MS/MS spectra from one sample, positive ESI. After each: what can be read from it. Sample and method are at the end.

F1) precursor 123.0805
123.081 999 C8H11O+ precursor
113.058 11
107.879 14
95.086 34 C7H11+ (CO lost)
95.049 35 C6H7O+ (C2H4 lost)
91.054 13 C7H7+ (CH4O lost)
79.055 133 C6H7+ (C2H4O lost)
72.937 20
67.055 26 C5H7+ (C3H4O lost)
59.076 10
Identity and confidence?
Ion C8H11O+, likely [M+H]+ of C8H10O; structure open. Confidence 0.72. Elutes at 0.6 min.

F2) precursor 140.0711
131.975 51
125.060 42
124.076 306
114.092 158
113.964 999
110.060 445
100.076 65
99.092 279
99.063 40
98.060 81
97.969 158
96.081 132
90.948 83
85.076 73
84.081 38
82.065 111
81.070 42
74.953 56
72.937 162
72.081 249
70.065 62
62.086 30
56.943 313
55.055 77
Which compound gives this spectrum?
Composition C7H10NO2+; not identified further. Another ion of the same compound would help confirm this. Much of the strong signal is not assigned to this ion. Elutes at 0.6 min.

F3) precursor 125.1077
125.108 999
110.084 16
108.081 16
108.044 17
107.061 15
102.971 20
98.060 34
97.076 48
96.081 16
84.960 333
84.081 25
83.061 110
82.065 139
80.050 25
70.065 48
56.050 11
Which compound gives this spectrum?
Tentative composition C7H13N2+. Elutes at 0.6 min.

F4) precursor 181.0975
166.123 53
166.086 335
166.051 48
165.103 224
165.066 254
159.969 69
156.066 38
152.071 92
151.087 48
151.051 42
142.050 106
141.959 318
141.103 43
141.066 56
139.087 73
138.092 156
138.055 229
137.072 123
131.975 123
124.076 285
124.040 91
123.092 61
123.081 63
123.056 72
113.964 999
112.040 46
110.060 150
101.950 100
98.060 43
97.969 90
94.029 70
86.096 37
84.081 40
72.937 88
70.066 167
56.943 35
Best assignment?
Composition C9H13N2O2+; not identified further. This scan alone may not settle the call. Elutes at 0.6 min.

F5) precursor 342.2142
307.781 31
280.132 34
244.130 46 C10H18N3O4+ (C5H10N2 lost)
240.172 32
226.119 53 C10H16N3O3+
215.139 96 C10H19N2O3+
212.103 62 C9H14N3O3+
209.092 169 C10H13N2O3+
187.108 111 C8H15N2O3+
183.150 81 C10H19N2O+
173.092 146 C7H13N2O3+
172.108 70 C7H14N3O2+
171.114 48 C8H15N2O2+
169.098 36
163.075 189 C10H11O2+
155.082 780 C7H11N2O2+
143.118 121 C7H15N2O+
141.103 51 C7H13N2O+
140.071 40
129.103 83 C6H13N2O+
127.087 652 C6H11N2O+
116.071 115 C5H10NO2+
115.087 139 C5H11N2O+
110.037 31
105.034 111 C7H5O+
98.060 34
86.097 314 C5H12N+
86.060 58 C4H8NO+
72.081 115 C4H10N+
70.066 999 C4H8N+
68.008 24
What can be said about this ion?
Ion C15H28N5O4+, likely [M+H]+ of C15H27N5O4; structure open. Confidence 0.88. Elutes at 0.6 min.

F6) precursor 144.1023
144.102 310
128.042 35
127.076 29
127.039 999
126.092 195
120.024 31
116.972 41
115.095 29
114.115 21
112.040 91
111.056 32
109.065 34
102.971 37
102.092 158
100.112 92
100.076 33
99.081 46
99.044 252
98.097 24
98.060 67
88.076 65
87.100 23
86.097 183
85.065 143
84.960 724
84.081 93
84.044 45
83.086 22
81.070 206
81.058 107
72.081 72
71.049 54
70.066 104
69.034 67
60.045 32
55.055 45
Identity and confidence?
Composition C7H14NO2+; not identified further. Elutes at 0.6 min.

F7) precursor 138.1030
138.103 999 C7H12N3+ precursor
121.076 26 C7H9N2+ (NH3 lost)
120.045 26
110.071 35 C5H8N3+ (C2H4 lost)
110.060 14
96.045 110
94.065 37 C6H8N+ (CH4N2 lost)
82.066 15 C5H8N+ (C2H4N2 lost)
80.050 13 C5H6N+ (C2H6N2 lost)
72.081 25 C4H10N+ (C3H2N2 lost)
70.065 23 C4H8N+ (C3H4N2 lost)
Identity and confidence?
Ion C7H12N3+, likely [M+H]+ of C7H11N3; structure open. Confidence 0.74. Elutes at 0.6 min.

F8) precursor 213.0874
213.087 213 C9H13N2O4+ precursor
196.096 61
196.080 59
195.149 62
195.113 143
195.077 999 C9H11N2O3+ (H2O lost)
181.134 55
171.076 42 C7H11N2O3+ (C2H2O lost)
169.098 49 C8H13N2O2+ (CO2 lost)
168.102 76
167.118 129
167.082 443 C8H11N2O2+ (CH2O2 lost)
155.118 53
154.085 48
153.103 64
141.103 48 C7H13N2O+ (C2O3 lost)
140.071 49 C7H10NO2+ (C2H3NO2 lost)
139.087 42 C7H11N2O+ (C2H2O3 lost)
138.055 43 C7H8NO2+ (C2H5NO2 lost)
127.087 127 C6H11N2O+ (C3H2O3 lost)
126.055 46 C6H8NO2+ (C3H5NO2 lost)
124.076 46 C7H10NO+ (C2H3NO3 lost)
115.087 486 C5H11N2O+ (C4H2O3 lost)
114.092 73 C6H12NO+ (C3HNO3 lost)
114.055 54 C5H8NO2+ (C4H5NO2 lost)
112.076 72 C6H10NO+
110.060 72 C6H8NO+
100.076 56 C5H10NO+
99.008 101 C4H3O3+
98.060 352 C5H8NO+
96.045 98 C5H6NO+
86.097 116
86.060 98 C4H8NO+
84.081 102 C5H10N+
72.081 116 C4H10N+
70.066 760 C4H8N+
Annotation?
[M+H]+ of C9H12N2O4; a weak lead is 4-oxo-4-[(2-oxopiperidin-3-yl)amino]but-2-enoic acid, O=C(O)C=CC(=O)NC1CCCNC1=O or something close to it. Likely class: Carboxylic acids and derivatives. Confidence 0.51. Elutes at 0.7 min.
Possible structures for C9H12N2O4 [M+H]+ (probability): 20% 4-oxo-4-[(2-oxopiperidin-3-yl)amino]but-2-enoic acid, O=C(O)C=CC(=O)NC1CCCNC1=O | 80% other

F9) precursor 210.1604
195.150 91
195.114 223
195.077 999
194.132 55
193.099 74
180.113 53 C9H14N3O+ (C2H6 lost)
171.077 62
168.102 94
167.118 159 C9H15N2O+ (C2H5N lost)
167.081 488
155.118 76 C8H15N2O+ (C3H5N lost)
153.102 65 C8H13N2O+ (C3H7N lost)
153.066 88
150.064 57
149.060 78
141.103 84 C7H13N2O+ (C4H7N lost)
139.087 89 C7H11N2O+ (C4H9N lost)
138.055 58
127.087 167 C6H11N2O+ (C5H9N lost)
125.071 74 C6H9N2O+ (C5H11N lost)
115.087 475 C5H11N2O+ (C6H9N lost)
114.091 58 C6H12NO+ (C5H8N2 lost)
114.055 52
113.071 108 C5H9N2O+ (C6H11N lost)
112.076 56 C6H10NO+ (C5H10N2 lost)
110.060 86 C6H8NO+
100.076 60 C5H10NO+
99.044 52
99.008 94
98.060 246 C5H8NO+
96.044 65 C5H6NO+
86.060 87 C4H8NO+
84.081 131 C5H10N+
82.065 57 C5H8N+
72.081 174 C4H10N+
70.066 789 C4H8N+
Annotation?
Tentative composition C11H20N3O+. This scan alone may not settle the call. Confidence 0.89. Elutes at 0.7 min.

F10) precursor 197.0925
182.118 217
182.082 442
181.134 538
181.098 408
176.960 176
168.066 363 C8H10NO3+ (CH3N lost)
164.071 159
157.097 179
154.087 838 C8H12NO2+ (HNCO lost)
154.050 166 C7H8NO3+ (C2H5N lost)
153.139 345
153.103 227 C8H13N2O+ (CO2 lost)
148.977 307
140.107 180
140.071 410 C7H10NO2+ (C2H3NO lost)
139.087 203 C7H11N2O+ (C2H2O2 lost)
136.076 159 C8H10NO+ (CH3NO2 lost)
130.967 404
129.102 412
128.951 421
128.071 209 C6H10NO2+ (C3H3NO lost)
127.088 156 C6H11N2O+ (C3H2O2 lost)
126.091 203 C7H12NO+ (C2HNO2 lost)
126.055 409 C6H8NO2+ (C3H5NO lost)
115.087 192 C5H11N2O+ (C4H2O2 lost)
114.055 178 C5H8NO2+ (C4H5NO lost)
113.071 173 C5H9N2O+ (C4H4O2 lost)
112.076 343 C6H10NO+ (C3H3NO2 lost)
100.076 416 C5H10NO+ (C4H3NO2 lost)
98.060 297 C5H8NO+ (C4H5NO2 lost)
86.096 320
86.060 497 C4H8NO+
84.081 235 C5H10N+
72.081 736 C4H10N+
70.066 999 C4H8N+
58.066 163 C3H8N+
Best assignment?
Composition C9H13N2O3+; not identified further. This scan alone may not settle the call. Confidence 0.97. Elutes at 0.7 min.

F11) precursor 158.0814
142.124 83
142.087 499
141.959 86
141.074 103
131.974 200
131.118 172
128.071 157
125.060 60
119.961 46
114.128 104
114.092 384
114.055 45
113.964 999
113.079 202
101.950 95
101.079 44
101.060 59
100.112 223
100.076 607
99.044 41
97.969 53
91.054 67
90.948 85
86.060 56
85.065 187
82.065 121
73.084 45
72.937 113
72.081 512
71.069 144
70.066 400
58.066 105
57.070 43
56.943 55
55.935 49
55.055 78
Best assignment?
Ion C7H12NO3+, likely [M+H]+ of C7H11NO3; structure open. Elutes at 0.7 min.

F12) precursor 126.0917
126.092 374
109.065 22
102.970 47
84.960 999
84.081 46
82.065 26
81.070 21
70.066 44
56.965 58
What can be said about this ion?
Composition C7H12NO+; not identified further. This scan alone may not settle the call. Much of the strong signal is not assigned to this ion. Elutes at 0.7 min.

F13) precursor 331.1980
268.129 20
211.108 27
187.109 36
175.108 207 C7H15N2O3+
173.093 31
171.114 20
157.097 82 C7H13N2O2+
149.060 999 C9H9O2+
143.118 43 C7H15N2O+
143.082 39
140.071 61 C7H10NO2+
129.103 362 C6H13N2O+
129.066 22
116.071 25
115.087 36
112.076 42 C6H10NO+
105.034 35
98.060 29
86.097 83 C5H12N+
86.060 24
73.085 22
72.081 618 C4H10N+
70.066 147 C4H8N+
What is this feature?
Tentative composition C14H27N4O5+. Confidence 0.55. Elutes at 0.7 min.

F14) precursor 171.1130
156.138 999
156.102 933
155.090 282
154.086 384 C8H12NO2+ (NH3 lost)
142.087 394 C7H12NO2+ (CH3N lost)
141.066 297 C6H9N2O2+ (C2H6 lost)
140.071 154 C7H10NO2+ (CH5N lost)
132.102 120 C6H14NO2+ (C2HN lost)
131.119 245
130.106 771
129.102 338 C6H13N2O+ (C2H2O lost)
128.144 176
128.107 377 C7H14NO+ (HNCO lost)
128.071 360 C6H10NO2+ (C2H5N lost)
127.123 253 C7H15N2+ (CO2 lost)
127.076 126 C7H11O2+ (CH4N2 lost)
126.092 144 C7H12NO+ (CH3NO lost)
126.055 156 C6H8NO2+ (C2H7N lost)
116.071 169 C5H10NO2+ (C3H5N lost)
115.076 120 C6H11O2+ (C2H4N2 lost)
114.092 497 C6H12NO+ (C2H3NO lost)
114.055 135 C5H8NO2+ (C3H7N lost)
112.076 215 C6H10NO+ (C2H5NO lost)
100.112 265 C6H14N+ (C2HNO2 lost)
100.076 329 C5H10NO+ (C3H5NO lost)
98.060 197 C5H8NO+ (C3H7NO lost)
97.065 403 C6H9O+ (C2H6N2O lost)
86.097 697 C5H12N+ (C3H3NO2 lost)
86.060 290 C4H8NO+ (C4H7NO lost)
85.065 214 C5H9O+ (C3H6N2O lost)
76.040 194 C2H6NO2+ (C6H9N lost)
73.084 169
72.081 368 C4H10N+ (C4H5NO2 lost)
70.065 352 C4H8N+
69.070 158 C5H9+
58.066 635 C3H8N+
Which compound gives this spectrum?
Ion C8H15N2O2+, likely [M+H]+ of C8H14N2O2; structure open. Confidence 0.82. Elutes at 0.7 min.

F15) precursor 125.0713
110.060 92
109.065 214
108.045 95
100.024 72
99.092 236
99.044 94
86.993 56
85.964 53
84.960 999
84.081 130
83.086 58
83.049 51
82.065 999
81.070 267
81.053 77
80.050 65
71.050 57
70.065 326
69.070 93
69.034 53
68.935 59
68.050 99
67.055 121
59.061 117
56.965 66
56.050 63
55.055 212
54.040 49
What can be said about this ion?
Tentative composition C6H9N2O+. Elutes at 0.7 min.

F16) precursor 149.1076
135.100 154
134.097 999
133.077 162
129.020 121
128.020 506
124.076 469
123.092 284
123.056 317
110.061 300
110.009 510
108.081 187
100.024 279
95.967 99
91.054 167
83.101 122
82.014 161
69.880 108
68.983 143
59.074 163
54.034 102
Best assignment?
Composition C9H13N2+; not identified further. Much of the strong signal is not assigned to this ion. Elutes at 0.7 min.

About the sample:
Organism: Homo sapiens
Instrument: Q Exactive
Preparation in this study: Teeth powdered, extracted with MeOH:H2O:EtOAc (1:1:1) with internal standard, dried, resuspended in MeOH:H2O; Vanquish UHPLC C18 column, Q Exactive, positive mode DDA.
Treatment: hydrogen peroxide bleaching
Material: tooth crown (enamel and dentin)
Method: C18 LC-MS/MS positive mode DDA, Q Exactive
Project: phase 3 300 human teeth samples
